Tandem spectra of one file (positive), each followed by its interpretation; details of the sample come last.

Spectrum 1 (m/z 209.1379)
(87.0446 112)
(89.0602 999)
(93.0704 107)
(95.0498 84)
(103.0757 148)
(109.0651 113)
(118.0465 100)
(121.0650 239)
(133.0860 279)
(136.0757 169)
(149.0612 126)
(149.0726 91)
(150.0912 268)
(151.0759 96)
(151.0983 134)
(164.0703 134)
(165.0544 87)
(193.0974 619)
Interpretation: Likely formula C9H20O5 ([M+H]+, ion C9H21O5+). Estimated probability 0.86. Retention 1.0 min.
Annotated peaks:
  121.0650: C8H9O+ (CH12O4 lost)
  109.0651: C7H9O+
  103.0757: C5H11O2+
  95.0498: C6H7O+
  93.0704: C7H9+
  89.0602: C4H9O2+
  87.0446: C4H7O2+
Structure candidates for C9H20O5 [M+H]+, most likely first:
  COCCOCCOCCOCCO (24%)
  none of these (76%)

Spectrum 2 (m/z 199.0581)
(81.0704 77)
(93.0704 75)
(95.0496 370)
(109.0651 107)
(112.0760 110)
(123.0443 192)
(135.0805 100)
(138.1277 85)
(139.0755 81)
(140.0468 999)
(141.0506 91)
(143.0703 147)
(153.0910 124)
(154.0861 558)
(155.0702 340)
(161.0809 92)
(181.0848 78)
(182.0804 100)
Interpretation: No annotation. Retention 1.0 min.

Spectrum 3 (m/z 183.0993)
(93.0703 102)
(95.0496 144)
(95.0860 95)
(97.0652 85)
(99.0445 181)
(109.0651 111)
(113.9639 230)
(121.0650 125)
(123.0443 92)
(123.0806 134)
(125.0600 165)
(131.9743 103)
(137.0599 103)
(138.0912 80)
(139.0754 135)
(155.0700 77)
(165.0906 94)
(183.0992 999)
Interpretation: Low-mass fragments fit 125.0600 C7H9O2+, 123.0443 C7H7O2+, 109.0651 C7H9O+. Retention 1.1 min.

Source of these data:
Listed for the study as a whole: Homo sapiens, environmental samples
Mass spectrometer: Orbitrap (Q-Exactive)
Study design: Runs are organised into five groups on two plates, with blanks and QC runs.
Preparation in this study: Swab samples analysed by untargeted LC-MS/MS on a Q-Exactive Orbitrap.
Sample metadata: material: swab
Repository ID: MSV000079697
